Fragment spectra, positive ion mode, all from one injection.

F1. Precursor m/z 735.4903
79.0552: 4% "C6H7+"; 80.0552: 2%; 81.0700: 15% "C6H9+"; 83.0858: 9% "C6H11+"; 89.0605: 2%; 93.0708: 7% "C7H9+"; 95.0855: 21% "C7H11+"; 97.1023: 4%; 107.0868: 4%; 109.1011: 8% "C8H13+"; 117.0924: 4%; 121.1026: 4%; 123.1178: 2%; 124.0816: 2%; 134.9818: 100% "CH5NaO4P+"; 135.1183: 5%; 184.0734: 11% "C9H12O4+•"; 236.1502: 10%; 455.2617: 4%; 474.3859: 4%; 577.5248: 5%; 601.5178: 9%; 602.5345: 5%; 622.5010: 4%; 623.5015: 54%; 624.5045: 28%; 625.5139: 12% "C39H70NaO4+"; 735.4937: 17% "C40H73NaO8P+ (precursor)"
Call: Ion formula probably C40H73NaO8P+. Another ion of the same compound would help confirm this. Estimated probability 0.52. tR 6.1 min.

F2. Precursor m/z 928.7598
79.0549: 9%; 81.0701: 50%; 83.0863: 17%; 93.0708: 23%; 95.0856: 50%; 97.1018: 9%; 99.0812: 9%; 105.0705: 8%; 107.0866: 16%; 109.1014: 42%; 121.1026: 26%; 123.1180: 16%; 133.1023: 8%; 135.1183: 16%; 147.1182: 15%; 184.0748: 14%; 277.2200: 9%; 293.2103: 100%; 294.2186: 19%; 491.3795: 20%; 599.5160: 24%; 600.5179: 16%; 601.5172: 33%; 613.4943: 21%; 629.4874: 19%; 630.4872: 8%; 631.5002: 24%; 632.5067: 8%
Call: Small ions: 109.1014 C8H13+, 105.0705 C8H9+, 99.0812 C6H11O+, 97.1018 C7H13+, 95.0856 C7H11+, 93.0708 C7H9+, 83.0863 C6H11+, 81.0701 C6H9+, 79.0549 C6H7+. tR 6.1 min.

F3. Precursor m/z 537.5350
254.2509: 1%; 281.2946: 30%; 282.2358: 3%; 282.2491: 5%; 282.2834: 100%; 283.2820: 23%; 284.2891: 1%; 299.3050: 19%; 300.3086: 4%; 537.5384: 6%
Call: Ion formula probably C34H69N2O2+. The call may need more than this one scan. Some main peaks are unassigned, so the spectrum may be mixed. tR 6.2 min.

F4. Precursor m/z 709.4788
79.0544: 3%; 81.0701: 15% "C6H9+"; 83.0857: 5% "C6H11+"; 85.1013: 4% "C6H13+"; 93.0700: 4% "C7H9+"; 95.0856: 16% "C7H11+"; 97.1011: 4%; 102.0676: 2%; 107.0855: 2%; 109.1013: 8% "C8H13+"; 117.0909: 2%; 121.1011: 2%; 123.1168: 4% "C9H15+"; 124.0812: 2%; 133.1013: 2%; 134.9818: 100% "CH5NaO4P+"; 135.1167: 2%; 137.1325: 2%; 146.0938: 2%; 429.2381: 2%; 453.2388: 4% "C22H39NaO6P+"; 495.2669: 2%; 575.5036: 16%; 576.5068: 6%; 597.4855: 65%; 598.4886: 31%; 599.4974: 9%; 709.4783: 23% "C38H71NaO8P+ (precursor)"
Call: [M+Na]+ of C38H71O8P; a weak lead is CCCCCC=CCC=CCCCCCCCCCC(=O)OC(COC(=O)CCCCCCCCCCCCC)COP(=O)(O)OC or something close to it. Class: Glycerophospholipids. Estimated probability 0.52. tR 6.3 min.
Structure candidates for C38H71O8P [M+Na]+, most likely first: 0.21 CCCCCC=CCC=CCCCCCCCC(=O)OC(COC(=O)CCCCCCCCCCCCCCC)COP(=O)(O)OC; 0.04 CCCC=CCC=CCCCCCCCC(=O)OC(COC(=O)CCCCCCCCCCCCCCCCC)COP(=O)(O)OC; 0.03 CCCCCC=CCC=CCCCCCCCCCC(=O)OC(COC(=O)CCCCCCCCCCCCC)COP(=O)(O)OC; 0.03 CCCCCCC=CCC=CCCCCCCCC(=O)OC(COC(=O)CCCCCCCCCCCCCC)COP(=O)(O)OC; 0.69 other

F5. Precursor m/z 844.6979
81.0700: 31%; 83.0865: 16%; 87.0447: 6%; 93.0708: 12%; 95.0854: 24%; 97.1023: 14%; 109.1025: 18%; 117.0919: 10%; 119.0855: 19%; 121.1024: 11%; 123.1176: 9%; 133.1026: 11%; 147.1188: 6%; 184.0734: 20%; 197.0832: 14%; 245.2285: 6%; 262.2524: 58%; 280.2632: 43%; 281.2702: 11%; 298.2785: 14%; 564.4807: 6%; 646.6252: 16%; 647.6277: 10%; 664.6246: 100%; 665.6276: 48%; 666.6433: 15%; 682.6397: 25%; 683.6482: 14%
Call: Small ions: 123.1176 C9H15+, 119.0855 C9H11+, 117.0919 C6H13O2+, 95.0854 C7H11+, 93.0708 C7H9+, 87.0447 C4H7O2+, 83.0865 C6H11+, 81.0700 C6H9+. tR 6.2 min.

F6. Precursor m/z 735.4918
79.0551: 3%; 81.0700: 16% "C6H9+"; 83.0857: 5% "C6H11+"; 93.0709: 5% "C7H9+"; 95.0856: 17% "C7H11+"; 97.1022: 3%; 102.0686: 4%; 107.0866: 4%; 109.1012: 8% "C8H13+"; 117.0925: 4%; 121.1014: 5% "C9H13+"; 123.1168: 4% "C9H15+"; 124.0821: 4%; 134.9818: 100% "CH5NaO4P+"; 135.1185: 5%; 146.0958: 4%; 184.0733: 5%; 236.1495: 5%; 453.2476: 3%; 577.5243: 3%; 601.5199: 12%; 602.5249: 7%; 603.5454: 3%; 622.5009: 3%; 623.5005: 54%; 624.5048: 30%; 625.5137: 15% "C39H70NaO4+"; 735.4948: 20% "C40H73NaO8P+ (precursor)"
Call: Ion formula probably C40H73NaO8P+. Another ion of the same compound would help confirm this. Estimated probability 0.84. tR 6.2 min.

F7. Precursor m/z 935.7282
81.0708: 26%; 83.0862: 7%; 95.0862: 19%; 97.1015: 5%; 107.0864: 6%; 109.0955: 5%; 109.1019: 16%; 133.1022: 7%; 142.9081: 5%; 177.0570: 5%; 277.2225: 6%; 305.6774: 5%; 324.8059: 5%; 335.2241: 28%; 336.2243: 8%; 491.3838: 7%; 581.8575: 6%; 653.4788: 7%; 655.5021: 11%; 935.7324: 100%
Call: Small ions: 133.1022 C10H13+, 109.1019 C8H13+, 107.0864 C8H11+, 97.1015 C7H13+, 95.0862 C7H11+, 83.0862 C6H11+, 81.0708 C6H9+. tR 6.2 min.

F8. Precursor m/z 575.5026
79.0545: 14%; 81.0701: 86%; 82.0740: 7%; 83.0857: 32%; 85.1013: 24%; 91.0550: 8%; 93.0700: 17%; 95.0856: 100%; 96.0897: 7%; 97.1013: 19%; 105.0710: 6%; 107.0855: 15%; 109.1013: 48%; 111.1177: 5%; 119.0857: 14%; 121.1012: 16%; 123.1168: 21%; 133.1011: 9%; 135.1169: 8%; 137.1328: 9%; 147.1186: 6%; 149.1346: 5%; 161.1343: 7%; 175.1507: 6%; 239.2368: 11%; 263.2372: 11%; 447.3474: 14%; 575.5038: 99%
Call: Ranked ion formulas (unconfirmed): C37H67O4+ 0.82. Assuming C37H67O4+: assigned ions: 447.3474 C28H47O4+, 263.2372 C18H31O+, 239.2368 C16H31O+, 137.1328 C10H17+, 135.1169 C10H15+, 133.1011 C10H13+, 123.1168 C9H15+, 121.1012 C9H13+, 119.0857 C9H11+, 111.1177 C8H15+, 109.1013 C8H13+, 107.0855 C8H11+, 97.1013 C7H13+, 95.0856 C7H11+, 93.0700 C7H9+, 91.0550 C7H7+, 85.1013 C6H13+, 83.0857 C6H11+, 81.0701 C6H9+, 79.0545 C6H7+. tR 6.2 min.

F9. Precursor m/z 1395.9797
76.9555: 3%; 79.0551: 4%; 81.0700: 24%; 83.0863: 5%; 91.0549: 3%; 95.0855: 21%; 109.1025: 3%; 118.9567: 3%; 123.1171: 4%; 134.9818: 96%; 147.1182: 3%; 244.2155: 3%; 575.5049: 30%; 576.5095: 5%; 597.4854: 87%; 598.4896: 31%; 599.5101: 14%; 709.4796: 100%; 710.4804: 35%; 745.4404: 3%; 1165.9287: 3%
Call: Small ions: 95.0855 C7H11+, 81.0700 C6H9+. tR 6.2 min.

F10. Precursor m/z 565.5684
97.1018: 1%; 266.2855: 2%; 281.2946: 33% "C18H37N2+"; 282.2781: 100% "C18H36NO+"; 283.2817: 21%; 284.2968: 2%; 288.9753: 1%; 299.3049: 25% "C18H39N2O+"; 300.3124: 5%; 309.3257: 26% "C20H41N2+"; 310.2771: 4%; 310.3090: 88% "C20H40NO+"; 311.3130: 24%; 327.3372: 17% "C20H43N2O+"; 328.3435: 4%; 399.1732: 1%; 565.5632: 10% "C36H73N2O2+ (precursor)"
Call: Likely N-[2-(hexadecanoylamino)ethyl]octadecanamide, CCCCCCCCCCCCCCCCCC(=O)NCCNC(=O)CCCCCCCCCCCCCCC or a close isomer (C36H72N2O2, [M+H]+). Class: Fatty Acyls. Estimated probability 0.73. tR 6.2 min.
Structure candidates for C36H72N2O2 [M+H]+, most likely first: 0.73 N-[2-(hexadecanoylamino)ethyl]octadecanamide, CCCCCCCCCCCCCCCCCC(=O)NCCNC(=O)CCCCCCCCCCCCCCC; 0.27 other

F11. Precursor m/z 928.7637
79.0551: 6% "C6H7+"; 81.0701: 43% "C6H9+"; 83.0864: 18% "C6H11+"; 91.0548: 6% "C7H7+"; 93.0708: 16% "C7H9+"; 95.0855: 38% "C7H11+"; 97.1018: 5% "C7H13+"; 107.0866: 18%; 109.1023: 17%; 119.0867: 14%; 121.1027: 14%; 123.1180: 12%; 133.1023: 7%; 135.1175: 9% "C10H15+"; 147.1187: 6%; 149.1342: 6%; 161.1347: 7%; 184.0750: 10% "C12H10NO+"; 263.2403: 6%; 275.2035: 7%; 293.2108: 100% "C18H29O3+"; 294.2194: 17% "C18H30O3+•"; 601.5198: 23% "C39H69O4+"; 613.4896: 10%; 629.4878: 16%; 630.4886: 5%; 631.5078: 13%; 632.5064: 7% "C35H70NO8+"
Call: Ion formula probably C57H102NO8+. tR 6.3 min.

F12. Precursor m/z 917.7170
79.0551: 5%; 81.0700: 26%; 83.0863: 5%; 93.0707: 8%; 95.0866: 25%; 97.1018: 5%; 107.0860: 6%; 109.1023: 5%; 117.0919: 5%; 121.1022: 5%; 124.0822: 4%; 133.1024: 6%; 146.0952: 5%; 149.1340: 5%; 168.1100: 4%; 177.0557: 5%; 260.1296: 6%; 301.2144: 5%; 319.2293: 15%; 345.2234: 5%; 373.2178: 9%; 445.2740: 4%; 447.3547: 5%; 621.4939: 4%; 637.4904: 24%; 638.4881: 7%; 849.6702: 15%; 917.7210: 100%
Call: Ion formula probably C57H98NaO7+. tR 6.2 min.

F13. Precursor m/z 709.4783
79.0545: 2%; 80.0545: 3%; 81.0700: 16% "C6H9+"; 83.0857: 5% "C6H11+"; 85.1013: 4% "C6H13+"; 93.0701: 4%; 95.0856: 18% "C7H11+"; 97.1011: 4% "C7H13+"; 102.0675: 4%; 107.0854: 3%; 109.1013: 8% "C8H13+"; 117.0909: 4%; 121.1012: 3%; 123.1169: 4%; 124.0808: 2%; 133.1012: 2%; 134.9818: 100% "CH5NaO4P+"; 135.1165: 2%; 146.0937: 2%; 447.3457: 2%; 453.2386: 4%; 575.5031: 15%; 576.5074: 7%; 577.5139: 3%; 597.4857: 64%; 598.4891: 32%; 599.4993: 11% "C37H68NaO4+"; 709.4780: 23% "C38H71NaO8P+ (precursor)"
Call: [M+Na]+ of C38H71O8P; a weak lead is CCCCCC=CCC=CCCCCCCCCCC(=O)OC(COC(=O)CCCCCCCCCCCCC)COP(=O)(O)OC or something close to it. Class: Glycerophospholipids. Estimated probability 0.52. tR 6.2 min.
Structure candidates for C38H71O8P [M+Na]+, most likely first: 0.21 CCCCCC=CCC=CCCCCCCCC(=O)OC(COC(=O)CCCCCCCCCCCCCCC)COP(=O)(O)OC; 0.04 CCCC=CCC=CCCCCCCCC(=O)OC(COC(=O)CCCCCCCCCCCCCCCCC)COP(=O)(O)OC; 0.03 CCCCCC=CCC=CCCCCCCCCCC(=O)OC(COC(=O)CCCCCCCCCCCCC)COP(=O)(O)OC; 0.03 CCCCCCC=CCC=CCCCCCCCC(=O)OC(COC(=O)CCCCCCCCCCCCCC)COP(=O)(O)OC; 0.69 other

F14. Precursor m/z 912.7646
79.0545: 40% "C6H7+"; 81.0701: 100% "C6H9+"; 83.0859: 20% "C6H11+"; 91.0544: 23% "C7H7+"; 93.0700: 52% "C7H9+"; 95.0856: 82% "C7H11+"; 105.0699: 20% "C8H9+"; 107.0856: 38% "C8H11+"; 109.1013: 46% "C8H13+"; 119.0855: 23% "C9H11+"; 121.1013: 33% "C9H13+"; 123.1169: 20% "C9H15+"; 131.0872: 19%; 133.1012: 31% "C10H13+"; 135.1170: 28% "C10H15+"; 145.1032: 16%; 147.1167: 20% "C11H15+"; 149.1325: 23% "C11H17+"; 161.1331: 19% "C12H17+"; 163.1503: 15%; 243.2146: 16%; 261.2212: 27% "C18H29O+"; 337.2780: 14% "C24H35N+•"; 597.4872: 40% "C39H65O4+"; 599.5044: 19% "C39H67O4+"; 614.4973: 15% "C35H68NO7+"; 877.7287: 22% "C57H97O6+ loss of H2O + NH3"; 878.7489: 16%
Call: Ion formula probably C57H102NO7+. tR 6.1 min.

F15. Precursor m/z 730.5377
79.0536: 12% "C6H7+"; 81.0701: 59% "C6H9+"; 83.0857: 22% "C6H11+"; 85.1013: 6% "C6H13+"; 93.0700: 17% "C7H9+"; 95.0856: 52% "C7H11+"; 97.1012: 15% "C7H13+"; 107.0856: 12% "C8H11+"; 109.1012: 28% "C8H13+"; 111.1169: 6% "C8H15+"; 112.9999: 7% "CH6O4P+"; 121.1011: 16% "C9H13+"; 123.1168: 16% "C9H15+"; 133.1013: 8% "C10H13+"; 135.1168: 14% "C10H15+"; 149.1326: 6% "C11H17+"; 156.9638: 7%; 169.0261: 23% "C4H10O5P+"; 184.0735: 6% "C5H15NO4P+"; 263.2365: 7% "C18H31O+"; 265.2524: 6% "C18H33O+"; 447.3459: 6% "C28H47O4+"; 575.5037: 37% "C37H67O4+"; 576.5078: 10%; 600.5070: 8%; 601.5190: 100% "C39H69O4+"; 602.5225: 48%; 603.5320: 25% "C39H71O4+"
Call: Ion formula probably C40H77NO8P+. Class: Glycerophospholipids. A better scan would help confirm this. Estimated probability 0.88. tR 6.2 min.

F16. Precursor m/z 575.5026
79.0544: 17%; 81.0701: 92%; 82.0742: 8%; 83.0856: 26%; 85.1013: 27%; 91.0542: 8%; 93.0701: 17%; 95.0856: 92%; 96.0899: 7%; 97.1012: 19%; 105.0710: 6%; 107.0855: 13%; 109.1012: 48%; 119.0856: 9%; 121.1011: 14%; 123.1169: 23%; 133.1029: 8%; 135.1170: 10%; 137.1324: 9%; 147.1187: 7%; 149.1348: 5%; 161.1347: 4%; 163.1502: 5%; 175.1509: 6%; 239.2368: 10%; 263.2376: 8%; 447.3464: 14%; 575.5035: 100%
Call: Ranked ion formulas (unconfirmed): C37H67O4+ 0.78. Assuming C37H67O4+: fragment formulas: 447.3464 C28H47O4+, 263.2376 C18H31O+, 239.2368 C16H31O+, 137.1324 C10H17+, 135.1170 C10H15+, 123.1169 C9H15+, 121.1011 C9H13+, 119.0856 C9H11+, 109.1012 C8H13+, 107.0855 C8H11+, 97.1012 C7H13+, 95.0856 C7H11+, 93.0701 C7H9+, 91.0542 C7H7+, 85.1013 C6H13+, 83.0856 C6H11+, 81.0701 C6H9+, 79.0544 C6H7+. tR 6.1 min.

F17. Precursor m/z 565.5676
85.1019: 2%; 95.0865: 2%; 266.2878: 2%; 281.2950: 31% "C18H37N2+"; 282.2493: 4%; 282.2781: 100% "C18H36NO+"; 283.2820: 24%; 284.2948: 4% "C18H38NO+"; 299.3050: 23% "C18H39N2O+"; 300.3139: 5%; 309.3257: 28% "C20H41N2+"; 310.2769: 4%; 310.3153: 92%; 311.3133: 24%; 312.3230: 1%; 327.3024: 1%; 327.3370: 23% "C20H43N2O+"; 328.3448: 5%; 451.4802: 1%; 547.5602: 1%; 548.5634: 1%; 565.5681: 11% "C36H73N2O2+ (precursor)"
Call: Likely N-[2-(hexadecanoylamino)ethyl]octadecanamide, CCCCCCCCCCCCCCCCCC(=O)NCCNC(=O)CCCCCCCCCCCCCCC or a close isomer (C36H72N2O2, [M+H]+). Class: Fatty Acyls. Estimated probability 0.73. tR 6.1 min.
Structure candidates for C36H72N2O2 [M+H]+, most likely first: 0.73 N-[2-(hexadecanoylamino)ethyl]octadecanamide, CCCCCCCCCCCCCCCCCC(=O)NCCNC(=O)CCCCCCCCCCCCCCC; 0.27 other

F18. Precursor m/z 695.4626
80.0555: 8%; 81.0701: 33% "C6H9+"; 83.0865: 7% "C6H11+"; 87.0449: 5% "C4H7O2+"; 89.0600: 6%; 93.0708: 6% "C7H9+"; 95.0866: 40% "C7H11+"; 97.1019: 14% "C7H13+"; 102.0683: 8%; 107.0865: 7% "C8H11+"; 109.1025: 19%; 111.0811: 5% "C7H11O+"; 117.0923: 16%; 119.0862: 9% "C9H11+"; 120.9677: 48% "C2H2O4P+"; 121.1021: 5% "C9H13+"; 124.0819: 15%; 135.1181: 7%; 137.1338: 6%; 146.0952: 6%; 190.1222: 6%; 252.9120: 5%; 299.9469: 5%; 575.5036: 40% "C35H68NaO4+"; 576.5159: 17%; 597.4849: 100% "C37H66NaO4+ loss of H3PO4"; 598.4883: 59%; 599.5115: 27%
Call: Ion C37H69NaO8P+, likely [M+Na]+ of C37H69O8P; structure open. Class: Glycerophospholipids. Estimated probability 0.88. tR 6.2 min.

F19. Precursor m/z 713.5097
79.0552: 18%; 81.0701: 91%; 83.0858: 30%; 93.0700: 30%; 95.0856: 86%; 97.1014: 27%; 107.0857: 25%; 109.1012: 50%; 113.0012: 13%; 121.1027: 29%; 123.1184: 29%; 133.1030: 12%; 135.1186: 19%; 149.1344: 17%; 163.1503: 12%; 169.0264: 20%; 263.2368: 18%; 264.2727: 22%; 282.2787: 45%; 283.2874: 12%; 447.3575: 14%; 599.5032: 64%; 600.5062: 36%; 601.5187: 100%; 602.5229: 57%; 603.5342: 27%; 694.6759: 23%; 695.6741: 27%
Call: Small ions: 109.1012 C8H13+, 107.0857 C8H11+, 97.1014 C7H13+, 95.0856 C7H11+, 93.0700 C7H9+, 83.0858 C6H11+, 81.0701 C6H9+, 79.0552 C6H7+. tR 6.1 min.

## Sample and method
Sample origin: Zea mays with Bacillus subtilis
MS platform: Q-Exactive
Preparation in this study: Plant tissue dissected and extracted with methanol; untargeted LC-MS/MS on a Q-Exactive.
Treatment: Bacillus subtilis inoculation
Material: corn plant tissue
Extract: methanol
Data set: Corn-Bacillus Interaction V
MassIVE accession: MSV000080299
